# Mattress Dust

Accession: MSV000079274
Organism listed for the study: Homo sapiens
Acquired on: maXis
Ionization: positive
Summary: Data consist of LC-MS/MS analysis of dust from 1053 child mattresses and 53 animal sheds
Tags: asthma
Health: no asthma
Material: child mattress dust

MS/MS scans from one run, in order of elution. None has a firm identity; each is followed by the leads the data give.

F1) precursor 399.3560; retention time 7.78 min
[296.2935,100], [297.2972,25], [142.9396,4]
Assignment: C23H47N2O3+; most likely C23H46N2O3 as [M+H]+. No structure assigned. Likely class: Carboxylic acids and derivatives.
Peak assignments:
- m/z 296.2935 C19H38NO+
Structure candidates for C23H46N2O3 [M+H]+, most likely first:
- pendecamaine, CCCCCCCCCCCCCCCC(=O)NCCC[N+](C)(C)CC(=O)[O-] (30%)
- not listed (70%)

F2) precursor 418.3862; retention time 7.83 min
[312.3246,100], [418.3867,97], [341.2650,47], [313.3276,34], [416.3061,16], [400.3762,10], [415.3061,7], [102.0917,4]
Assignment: [M+H]+ of C24H51NO4; a weak lead is CCCCCCCCCCCCCCCCN(CCOCCO)CCOCCO or something close to it. This scan alone may not settle the call.
Peak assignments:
- m/z 102.0917 C5H12NO+
- m/z 312.3246 C20H42NO+
- m/z 400.3762 C24H50NO3+ (loss of H2O)
- m/z 418.3867 C24H52NO4+ (precursor)
Structure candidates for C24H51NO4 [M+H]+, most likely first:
- CCCCCCCCCCCCCCCCN(CCOCCO)CCOCCO (59%)
- not listed (41%)

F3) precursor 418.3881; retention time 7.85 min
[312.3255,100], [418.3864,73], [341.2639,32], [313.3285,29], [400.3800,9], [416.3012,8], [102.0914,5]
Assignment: [M+H]+ of C24H51NO4; a weak lead is CCCCCCCCCCCCCCCCN(CCOCCO)CCOCCO or something close to it. This scan alone may not settle the call.
Peak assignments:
- m/z 102.0914 C5H12NO+
- m/z 312.3255 C20H42NO+
- m/z 400.3800 C24H50NO3+ (loss of H2O)
- m/z 418.3864 C24H52NO4+ (precursor)
Structure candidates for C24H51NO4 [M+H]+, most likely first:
- CCCCCCCCCCCCCCCCN(CCOCCO)CCOCCO (61%)
- not listed (39%)

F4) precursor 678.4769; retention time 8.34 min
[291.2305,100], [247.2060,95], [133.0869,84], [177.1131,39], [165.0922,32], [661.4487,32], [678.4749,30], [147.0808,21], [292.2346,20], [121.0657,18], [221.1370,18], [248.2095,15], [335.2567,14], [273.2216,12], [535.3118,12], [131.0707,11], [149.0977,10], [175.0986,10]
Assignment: [M+NH4]+ of C35H64O11; a weak lead is CCCCCCCCCc1ccc(OCCOCCOCCOCCOCCOCCOCCOCCOCCOCCO)cc1 or something close to it.
Peak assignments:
- m/z 121.0657 C8H9O+
- m/z 131.0707 C6H11O3+
- m/z 147.0808 C10H11O+
- m/z 149.0977 C10H13O+
- m/z 165.0922 C10H13O2+
- m/z 177.1131 C8H17O4+
- m/z 221.1370 C10H21O5+
- m/z 247.2060 C17H27O+
- m/z 273.2216 C19H29O+
- m/z 291.2305 C19H31O2+
- m/z 335.2567 C21H35O3+
- m/z 535.3118 C26H47O11+
- m/z 661.4487 C35H65O11+ (loss of NH3)
- m/z 678.4749 C35H68NO11+ (precursor)
Structure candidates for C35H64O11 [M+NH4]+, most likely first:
- CCCCCCCCCc1ccc(OCCOCCOCCOCCOCCOCCOCCOCCOCCOCCO)cc1 (27%)
- CCCCCCC(C)(C)c1ccc(OCCOCCOCCOCCOCCOCCOCCOCCOCCOCCO)cc1 (16%)
- CC(C)CC(C)CC(C)c1ccc(OCCOCCOCCOCCOCCOCCOCCOCCOCCOCCO)cc1 (4%)
- not listed (53%)

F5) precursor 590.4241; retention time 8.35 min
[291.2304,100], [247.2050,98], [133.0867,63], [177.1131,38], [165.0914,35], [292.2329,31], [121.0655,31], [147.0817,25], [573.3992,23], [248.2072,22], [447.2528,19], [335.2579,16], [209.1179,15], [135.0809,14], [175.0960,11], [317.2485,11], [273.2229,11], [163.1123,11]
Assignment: [M+NH4]+ of C31H56O9; a weak lead is CCCCCCCCCc1ccc(OCCOCCOCCOCCOCCOCCOCCOCCO)cc1 or something close to it. Likely class: Benzene and substituted derivatives.
Peak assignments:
- m/z 121.0655 C8H9O+
- m/z 135.0809 C9H11O+
- m/z 147.0817 C10H11O+
- m/z 163.1123 C11H15O+
- m/z 165.0914 C10H13O2+
- m/z 175.0960 C8H15O4+
- m/z 209.1179 C12H17O3+
- m/z 247.2050 C17H27O+
- m/z 273.2229 C19H29O+
- m/z 291.2304 C19H31O2+
- m/z 317.2485 C21H33O2+
- m/z 573.3992 C31H57O9+ (loss of NH3)
Structure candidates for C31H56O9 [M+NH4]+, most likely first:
- CCCCCCC(C)(C)c1ccc(OCCOCCOCCOCCOCCOCCOCCOCCO)cc1 (19%)
- CCCCCCCCCc1ccc(OCCOCCOCCOCCOCCOCCOCCOCCO)cc1 (19%)
- not listed (62%)

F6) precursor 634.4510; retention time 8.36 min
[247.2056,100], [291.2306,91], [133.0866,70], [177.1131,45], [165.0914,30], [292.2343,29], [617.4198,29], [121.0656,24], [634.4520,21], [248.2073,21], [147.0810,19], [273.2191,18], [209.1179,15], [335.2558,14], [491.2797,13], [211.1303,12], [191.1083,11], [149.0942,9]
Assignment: [M+NH4]+ of C33H60O10; best candidate, uncertain: Nonoxynol-9, CCCCCCCCCc1ccc(OCCOCCOCCOCCOCCOCCOCCOCCOCCO)cc1. Likely class: Phenol ethers.
Peak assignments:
- m/z 121.0656 C8H9O+
- m/z 147.0810 C10H11O+
- m/z 149.0942 C10H13O+
- m/z 165.0914 C10H13O2+
- m/z 177.1131 C8H17O4+
- m/z 191.1083 C12H15O2+
- m/z 209.1179 C12H17O3+
- m/z 211.1303 C12H19O3+
- m/z 247.2056 C17H27O+
- m/z 273.2191 C19H29O+
- m/z 291.2306 C19H31O2+
- m/z 335.2558 C21H35O3+
- m/z 491.2797 C24H43O10+
- m/z 617.4198 C33H61O10+ (loss of NH3)
- m/z 634.4520 C33H64NO10+ (precursor)
Structure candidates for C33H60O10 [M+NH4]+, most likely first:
- Nonoxynol-9, CCCCCCCCCc1ccc(OCCOCCOCCOCCOCCOCCOCCOCCOCCO)cc1 (53%)
- CCC(C)CCC(CC)c1ccc(OCCOCCOCCOCCOCCOCCOCCOCCOCCO)cc1 (7%)
- CCC(C)CC(C)(CC)c1ccc(OCCOCCOCCOCCOCCOCCOCCOCCOCCO)cc1 (6%)
- CCCCCCC(C)(C)c1ccc(OCCOCCOCCOCCOCCOCCOCCOCCOCCO)cc1 (5%)
- not listed (29%)

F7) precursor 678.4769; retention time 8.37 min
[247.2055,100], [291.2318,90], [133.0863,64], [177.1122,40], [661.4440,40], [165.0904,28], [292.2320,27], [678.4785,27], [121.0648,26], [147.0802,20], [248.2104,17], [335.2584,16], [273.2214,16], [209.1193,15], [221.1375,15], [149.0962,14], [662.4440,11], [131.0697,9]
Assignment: C35H68NO11+; most likely C35H64O11 as [M+NH4]+. No structure assigned. This scan alone may not settle the call.
Peak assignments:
- m/z 121.0648 C8H9O+
- m/z 131.0697 C6H11O3+
- m/z 147.0802 C10H11O+
- m/z 149.0962 C10H13O+
- m/z 165.0904 C10H13O2+
- m/z 177.1122 C8H17O4+
- m/z 221.1375 C10H21O5+
- m/z 247.2055 C17H27O+
- m/z 273.2214 C19H29O+
- m/z 291.2318 C19H31O2+
- m/z 335.2584 C21H35O3+
- m/z 661.4440 C35H65O11+ (loss of NH3)
- m/z 662.4440 C34H64NO11+ (loss of CH4)
- m/z 678.4785 C35H68NO11+ (precursor)
Structure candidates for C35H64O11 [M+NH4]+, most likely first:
- CCCCCCCCCc1ccc(OCCOCCOCCOCCOCCOCCOCCOCCOCCOCCO)cc1 (19%)
- CCCCCCC(C)(C)c1ccc(OCCOCCOCCOCCOCCOCCOCCOCCOCCOCCO)cc1 (11%)
- CC(C)CC(C)CC(C)c1ccc(OCCOCCOCCOCCOCCOCCOCCOCCOCCOCCO)cc1 (3%)
- not listed (67%)

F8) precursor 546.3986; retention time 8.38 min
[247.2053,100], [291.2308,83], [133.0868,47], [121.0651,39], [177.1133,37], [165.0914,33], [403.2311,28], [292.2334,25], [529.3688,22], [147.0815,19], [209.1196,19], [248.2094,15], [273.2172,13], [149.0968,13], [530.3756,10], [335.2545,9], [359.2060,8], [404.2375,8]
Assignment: [M+NH4]+ of C29H52O8; a weak lead is CCCCCCCCCc1ccc(OCCOCCOCCOCCOCCOCCOCCO)cc1 or something close to it.
Peak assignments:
- m/z 121.0651 C8H9O+
- m/z 147.0815 C10H11O+
- m/z 149.0968 C10H13O+
- m/z 165.0914 C10H13O2+
- m/z 247.2053 C17H27O+
- m/z 291.2308 C19H31O2+
- m/z 359.2060 C18H31O7+
- m/z 403.2311 C20H35O8+
- m/z 529.3688 C29H53O8+ (loss of NH3)
Structure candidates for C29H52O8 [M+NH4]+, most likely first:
- CCCCCCCCCc1ccc(OCCOCCOCCOCCOCCOCCOCCO)cc1 (21%)
- CCCCCCC(C)(C)c1ccc(OCCOCCOCCOCCOCCOCCOCCO)cc1 (17%)
- not listed (62%)
